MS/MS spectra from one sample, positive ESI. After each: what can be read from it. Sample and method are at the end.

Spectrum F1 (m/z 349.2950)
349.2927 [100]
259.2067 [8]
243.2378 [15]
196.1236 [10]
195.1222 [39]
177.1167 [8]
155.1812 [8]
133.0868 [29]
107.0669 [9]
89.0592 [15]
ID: Ion C19H41O5+, likely [M+H]+ of C19H40O5; structure open. Retention 336 s.

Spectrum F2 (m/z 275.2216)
275.2256 [13]
257.2119 [100] (C15H29O3+ loss of H2O)
246.1180 [12]
217.1397 [12]
183.1759 [36]
165.1642 [17] (C12H21+ loss of C3H10O4)
109.1012 [44] (C8H13+ loss of C7H18O4)
101.0958 [12] (C6H13O+ loss of C9H18O3)
95.0879 [39]
93.0685 [16] (C7H9+ loss of C8H22O4)
ID: Probably MG 12:0, C15H30O4, as [M+H]+. Estimated probability 0.84. Retention 337 s.

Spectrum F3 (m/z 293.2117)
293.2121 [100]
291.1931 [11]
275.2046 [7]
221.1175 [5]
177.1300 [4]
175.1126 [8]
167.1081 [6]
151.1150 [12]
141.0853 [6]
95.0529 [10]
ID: Composition C18H29O3+; not identified further. This scan alone may not settle the call. Retention 340 s.

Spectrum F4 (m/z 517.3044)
439.3488 [7]
438.3499 [27]
437.3460 [100] (C23H49O7+ loss of SO3)
287.2546 [6]
283.1764 [19] (C12H27O7+)
243.2304 [6] (C15H31O2+)
184.0748 [4]
177.1134 [8]
133.0854 [10] (C6H13O3+)
117.0900 [5] (C6H13O2+)
ID: Ion C23H49O10S+, likely [M+H]+ of C23H48O10S; structure open. Likely class: Organic sulfuric acids and derivatives. Estimated probability 0.88. Retention 342 s.
Candidates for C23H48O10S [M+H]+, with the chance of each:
- CCCCCCCCCCCOCCOCCOCCOCCOCCOCCOS(=O)(=O)O (in silico) (0.18)
- not listed (0.82)

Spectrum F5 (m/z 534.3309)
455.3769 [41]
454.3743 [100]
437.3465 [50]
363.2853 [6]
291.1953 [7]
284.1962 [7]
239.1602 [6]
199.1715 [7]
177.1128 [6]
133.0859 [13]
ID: Ion C23H52NO10S+, likely [M+NH4]+ of C23H48O10S; structure open. Retention 344 s.

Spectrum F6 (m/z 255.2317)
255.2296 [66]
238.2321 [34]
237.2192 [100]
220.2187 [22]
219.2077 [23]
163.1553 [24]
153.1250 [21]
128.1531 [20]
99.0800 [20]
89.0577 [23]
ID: Ion C16H31O2+, likely [M+H]+ of C16H30O2; structure open. Retention 345 s.

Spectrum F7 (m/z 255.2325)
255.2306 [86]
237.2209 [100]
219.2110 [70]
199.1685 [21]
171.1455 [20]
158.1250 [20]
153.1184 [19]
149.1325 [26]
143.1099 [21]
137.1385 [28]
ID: Ion C16H31O2+, likely [M+H]+ of C16H30O2; structure open. Retention 346 s.

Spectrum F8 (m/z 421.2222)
421.2205 [37] (C18H38NaO7S+ precursor)
363.3286 [26]
342.2691 [26]
341.2680 [100] (C18H38NaO4+ loss of SO3)
318.2764 [28]
296.2827 [13]
257.2268 [14]
163.1481 [12] (C12H19+)
156.0797 [17]
110.0718 [35]
ID: Best ion formula, uncertain: C18H38NaO7S+. Estimated probability 0.58. Retention 351 s.
Candidates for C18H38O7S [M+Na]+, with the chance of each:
- 2-[2-(2-dodecoxyethoxy)ethoxy]ethyl hydrogen sulfate, CCCCCCCCCCCCOCCOCCOCCOS(=O)(=O)O (0.39)
- not listed (0.61)

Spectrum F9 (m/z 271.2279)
271.2319 [33]
254.2195 [7]
253.2161 [100] (C16H29O2+ loss of H2O)
235.2042 [12] (C16H27O+ loss of 2 H2O)
211.1946 [8]
179.1474 [14]
161.1302 [8]
157.1274 [7]
151.1092 [8]
123.0774 [8]
ID: Ion C16H31O3+, likely [M+H]+ of C16H30O3; structure open. This scan alone may not settle the call. Estimated probability 0.79. Retention 352 s.

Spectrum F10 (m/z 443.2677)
364.3129 [27]
363.3126 [100] (C20H43O5+ loss of SO3)
195.1214 [16]
133.0877 [12]
ID: Tentatively CCCCCCCCCCCCOCCOCCOCCOCCOS(=O)(=O)O or a related isomer (C20H42O8S, [M+H]+). This scan alone may not settle the call. Estimated probability 0.53. Retention 353 s.
Candidates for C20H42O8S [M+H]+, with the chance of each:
- CCCCCCCCCCCCOCCOCCOCCOCCOS(=O)(=O)O (0.53)
- not listed (0.47)

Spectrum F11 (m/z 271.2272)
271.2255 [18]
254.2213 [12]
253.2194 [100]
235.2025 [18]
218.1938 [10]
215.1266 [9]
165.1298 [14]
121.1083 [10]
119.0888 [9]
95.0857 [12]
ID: Composition C16H31O3+; not identified further. This scan alone may not settle the call. Retention 353 s.

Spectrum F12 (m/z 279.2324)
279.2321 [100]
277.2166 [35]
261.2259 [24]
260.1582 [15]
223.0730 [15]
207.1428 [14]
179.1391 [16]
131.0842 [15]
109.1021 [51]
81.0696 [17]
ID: Ion C18H31O2+, likely [M+H]+ of C18H30O2; structure open. Retention 353 s.

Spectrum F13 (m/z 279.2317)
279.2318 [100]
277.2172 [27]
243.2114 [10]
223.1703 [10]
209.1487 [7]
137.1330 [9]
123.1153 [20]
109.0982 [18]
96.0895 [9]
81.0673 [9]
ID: Composition C18H31O2+; not identified further. Retention 354 s.

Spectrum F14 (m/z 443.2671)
365.3065 [5]
364.3140 [23]
363.3113 [100] (C20H43O5+ loss of SO3)
361.1509 [4]
257.2438 [6]
196.1333 [4]
195.1234 [17] (C8H19O5+)
133.0843 [11]
113.9628 [4]
89.0604 [5] (C4H9O2+)
ID: Tentatively CCCCCCCCCCCCOCCOCCOCCOCCOS(=O)(=O)O or a related isomer (C20H42O8S, [M+H]+). This scan alone may not settle the call. Estimated probability 0.53. Retention 355 s.
Candidates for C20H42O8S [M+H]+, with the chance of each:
- CCCCCCCCCCCCOCCOCCOCCOCCOS(=O)(=O)O (0.53)
- not listed (0.47)

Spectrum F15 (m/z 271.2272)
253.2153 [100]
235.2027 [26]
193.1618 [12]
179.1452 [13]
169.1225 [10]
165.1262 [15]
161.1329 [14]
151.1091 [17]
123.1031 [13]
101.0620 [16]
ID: Ion C16H31O3+, likely [M+H]+ of C16H30O3; structure open. Retention 355 s.

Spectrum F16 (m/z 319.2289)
319.2271 [65] (C20H31O3+ precursor)
301.2159 [5] (C20H29O2+ loss of H2O)
299.1688 [5]
283.2048 [6] (C20H27O+ loss of 2 H2O)
275.1962 [5]
274.1972 [26]
273.1865 [100] (C18H25O2+ loss of C2H6O)
237.2155 [5]
136.1159 [8]
ID: Ion C20H31O3+, likely [M+H]+ of C20H30O3; structure open. This scan alone may not settle the call. Estimated probability 0.77. Retention 355 s.
Candidates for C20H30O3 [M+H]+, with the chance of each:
- ethyl 8-(4-tert-butylphenyl)-8-oxooctanoate, CCOC(=O)CCCCCCC(=O)c1ccc(C(C)(C)C)cc1 (0.14)
- ethyl 7-oxo-7-(4-pentylphenyl)heptanoate, CCCCCc1ccc(C(=O)CCCCCC(=O)OCC)cc1 (0.08)
- not listed (0.78)

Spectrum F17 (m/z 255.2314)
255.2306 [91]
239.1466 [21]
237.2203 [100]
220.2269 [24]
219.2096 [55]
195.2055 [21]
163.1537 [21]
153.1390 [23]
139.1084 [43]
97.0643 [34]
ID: Ion C16H31O2+, likely [M+H]+ of C16H30O2; structure open. Retention 357 s.

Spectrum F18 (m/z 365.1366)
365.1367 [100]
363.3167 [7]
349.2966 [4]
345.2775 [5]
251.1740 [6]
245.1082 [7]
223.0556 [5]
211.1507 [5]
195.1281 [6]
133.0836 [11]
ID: Best ion formula, uncertain: C20H22NaO5+. Another ion of the same compound would help confirm this. Retention 358 s.

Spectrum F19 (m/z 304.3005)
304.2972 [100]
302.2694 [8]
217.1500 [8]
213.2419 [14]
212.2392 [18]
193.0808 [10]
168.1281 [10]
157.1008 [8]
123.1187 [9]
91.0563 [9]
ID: Best ion formula, uncertain: C21H38N+. Retention 358 s.

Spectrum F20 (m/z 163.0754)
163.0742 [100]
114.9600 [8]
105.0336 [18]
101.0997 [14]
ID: Ion C10H11O2+, likely [M+H]+ of C10H10O2; structure open. Retention 358 s.

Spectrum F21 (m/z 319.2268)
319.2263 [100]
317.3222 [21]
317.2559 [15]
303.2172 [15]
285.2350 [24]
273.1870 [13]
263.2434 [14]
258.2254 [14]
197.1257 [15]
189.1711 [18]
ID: Best ion formula, uncertain: C20H31O3+. This scan alone may not settle the call. Retention 358 s.

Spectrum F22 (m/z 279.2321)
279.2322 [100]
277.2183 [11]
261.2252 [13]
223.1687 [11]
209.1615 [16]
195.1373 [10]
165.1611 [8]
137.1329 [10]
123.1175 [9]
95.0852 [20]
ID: Tentatively the lipid FA 18:3 (C18H30O2, [M+H]+). Retention 359 s.

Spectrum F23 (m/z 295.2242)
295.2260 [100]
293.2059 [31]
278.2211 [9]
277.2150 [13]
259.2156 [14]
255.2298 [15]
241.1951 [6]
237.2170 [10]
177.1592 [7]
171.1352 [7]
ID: Composition C18H31O3+; not identified further. This scan alone may not settle the call. Retention 359 s.

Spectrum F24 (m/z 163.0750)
163.0748 [79] (C10H11O2+ precursor)
105.0345 [100] (C7H5O+ loss of C3H6O)
86.9957 [9]
ID: Best ion formula, uncertain: C10H11O2+. This scan alone may not settle the call. Estimated probability 0.88. Retention 360 s.
Candidates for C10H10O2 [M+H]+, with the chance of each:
- Allyl benzoate, C=CCOC(=O)c1ccccc1 (0.11)
- Benzoylacetone, CC(=O)CC(=O)c1ccccc1 (0.08)
- cyclopropyl benzoate, O=C(OC1CC1)c1ccccc1 (0.03)
- not listed (0.78)

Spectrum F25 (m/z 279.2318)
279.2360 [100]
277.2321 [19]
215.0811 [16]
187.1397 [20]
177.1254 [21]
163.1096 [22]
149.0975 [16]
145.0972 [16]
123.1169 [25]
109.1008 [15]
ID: Small ions: 123.1169 C9H15+, 109.1008 C8H13+. Retention 360 s.

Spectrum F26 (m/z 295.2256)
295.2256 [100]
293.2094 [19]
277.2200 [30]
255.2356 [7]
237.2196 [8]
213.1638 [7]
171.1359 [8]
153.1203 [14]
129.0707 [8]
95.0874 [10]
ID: Best ion formula, uncertain: C18H31O3+. Retention 361 s.

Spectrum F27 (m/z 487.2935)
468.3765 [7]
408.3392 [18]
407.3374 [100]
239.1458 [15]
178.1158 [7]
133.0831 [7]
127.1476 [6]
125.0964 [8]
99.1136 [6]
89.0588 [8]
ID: Best ion formula, uncertain: C30H44ClO3+. This scan alone may not settle the call. Some main peaks are unassigned, so the spectrum may be mixed. Retention 361 s.

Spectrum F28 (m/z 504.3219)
425.3714 [32]
424.3641 [67]
407.3358 [100] (C22H47O6+ loss of H3NO3S)
229.1467 [14]
201.1707 [23]
198.1276 [11] (C14H16N+)
179.0727 [17] (C7H15O3S+)
173.1302 [12]
139.0764 [13] (C8H11O2+)
111.0778 [11]
ID: Best ion formula, uncertain: C22H50NO9S+. This scan alone may not settle the call. Estimated probability 0.73. Retention 361 s.

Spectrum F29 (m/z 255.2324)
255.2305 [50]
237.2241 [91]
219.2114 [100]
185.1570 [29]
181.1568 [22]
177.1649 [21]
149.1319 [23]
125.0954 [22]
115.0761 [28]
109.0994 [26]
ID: Ion C16H31O2+, likely [M+H]+ of C16H30O2; structure open. Retention 361 s.

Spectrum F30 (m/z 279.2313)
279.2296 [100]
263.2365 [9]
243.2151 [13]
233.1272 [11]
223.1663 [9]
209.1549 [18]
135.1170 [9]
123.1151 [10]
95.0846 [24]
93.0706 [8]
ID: Composition C18H31O2+; not identified further. Retention 362 s.

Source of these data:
Organism: Homo sapiens
Instrument: maXis
Preparation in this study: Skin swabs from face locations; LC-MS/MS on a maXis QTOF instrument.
Material: facial skin swab
Treatment: Colgate facial cleanser
Time: day 14, 0 hours after use
Title: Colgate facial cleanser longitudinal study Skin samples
